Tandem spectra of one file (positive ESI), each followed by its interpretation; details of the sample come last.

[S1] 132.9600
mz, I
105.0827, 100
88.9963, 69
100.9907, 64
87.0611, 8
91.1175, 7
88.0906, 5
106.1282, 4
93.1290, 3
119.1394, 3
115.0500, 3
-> Reads as inorganic or metal-containing ion. This scan alone may not settle the call. Confidence 0.78. Eluted at 11.1 min.

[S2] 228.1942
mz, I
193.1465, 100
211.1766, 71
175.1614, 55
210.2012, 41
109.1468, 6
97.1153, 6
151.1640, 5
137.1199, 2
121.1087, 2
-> Best ion formula, uncertain: C13H26NO2+. This scan alone may not settle the call. Some main peaks are unassigned, so the spectrum may be mixed. Eluted at 11.1 min.

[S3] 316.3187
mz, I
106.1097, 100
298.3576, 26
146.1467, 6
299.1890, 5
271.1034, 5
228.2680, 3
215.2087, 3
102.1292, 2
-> Best ion formula, uncertain: C19H42NO2+. This scan alone may not settle the call. Some main peaks are unassigned, so the spectrum may be mixed. Eluted at 11.1 min.

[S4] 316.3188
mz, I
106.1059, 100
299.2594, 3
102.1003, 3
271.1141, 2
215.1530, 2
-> Best ion formula, uncertain: C19H42NO2+. This scan alone may not settle the call. Some main peaks are unassigned, so the spectrum may be mixed. Eluted at 11.2 min.

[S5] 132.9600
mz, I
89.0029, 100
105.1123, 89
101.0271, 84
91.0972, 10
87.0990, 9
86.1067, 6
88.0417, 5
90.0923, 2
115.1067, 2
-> Reads as inorganic or metal-containing ion. This scan alone may not settle the call. Confidence 0.78. Eluted at 11.2 min.

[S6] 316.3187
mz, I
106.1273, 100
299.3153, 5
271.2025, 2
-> Best ion formula, uncertain: C19H42NO2+. This scan alone may not settle the call. Some main peaks are unassigned, so the spectrum may be mixed. Eluted at 11.2 min.

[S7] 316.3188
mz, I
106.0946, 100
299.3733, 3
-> Best ion formula, uncertain: C19H42NO2+. This scan alone may not settle the call. Some main peaks are unassigned, so the spectrum may be mixed. Eluted at 11.2 min.

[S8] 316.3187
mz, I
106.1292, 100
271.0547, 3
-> Best ion formula, uncertain: C19H42NO2+. This scan alone may not settle the call. Some main peaks are unassigned, so the spectrum may be mixed. Eluted at 11.2 min.

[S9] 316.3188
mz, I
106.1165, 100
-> Best ion formula, uncertain: C19H42NO2+. This scan alone may not settle the call. Some main peaks are unassigned, so the spectrum may be mixed. Eluted at 11.2 min.

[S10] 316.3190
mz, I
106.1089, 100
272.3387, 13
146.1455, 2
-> Best ion formula, uncertain: C19H42NO2+. This scan alone may not settle the call. Some main peaks are unassigned, so the spectrum may be mixed. Eluted at 11.2 min.

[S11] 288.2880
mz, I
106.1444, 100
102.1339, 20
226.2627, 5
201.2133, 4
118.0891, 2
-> Best ion formula, uncertain: C17H38NO2+. This scan alone may not settle the call. Some main peaks are unassigned, so the spectrum may be mixed. Eluted at 11.3 min.

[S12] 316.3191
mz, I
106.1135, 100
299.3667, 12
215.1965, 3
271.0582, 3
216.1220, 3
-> Best ion formula, uncertain: C19H42NO2+. This scan alone may not settle the call. Some main peaks are unassigned, so the spectrum may be mixed. Eluted at 11.3 min.

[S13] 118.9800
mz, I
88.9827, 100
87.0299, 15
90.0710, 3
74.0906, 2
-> Reads as inorganic or metal-containing ion. This scan alone may not settle the call. Confidence 0.78. Eluted at 11.3 min.

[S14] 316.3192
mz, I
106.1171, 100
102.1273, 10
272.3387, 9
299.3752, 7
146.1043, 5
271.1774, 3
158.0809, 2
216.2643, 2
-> Best ion formula, uncertain: C19H42NO2+. This scan alone may not settle the call. Some main peaks are unassigned, so the spectrum may be mixed. Eluted at 11.3 min.

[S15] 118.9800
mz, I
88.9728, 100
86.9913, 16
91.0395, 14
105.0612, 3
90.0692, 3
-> Reads as inorganic or metal-containing ion. This scan alone may not settle the call. Confidence 0.78. Eluted at 11.3 min.

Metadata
Organism or sample type: Homo sapiens
Mass spectrometer: LTQ Orbitrap Velos (Thermo Scientific)
Study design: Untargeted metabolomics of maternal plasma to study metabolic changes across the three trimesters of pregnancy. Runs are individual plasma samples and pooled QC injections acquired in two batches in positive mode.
Material: maternal plasma
Project: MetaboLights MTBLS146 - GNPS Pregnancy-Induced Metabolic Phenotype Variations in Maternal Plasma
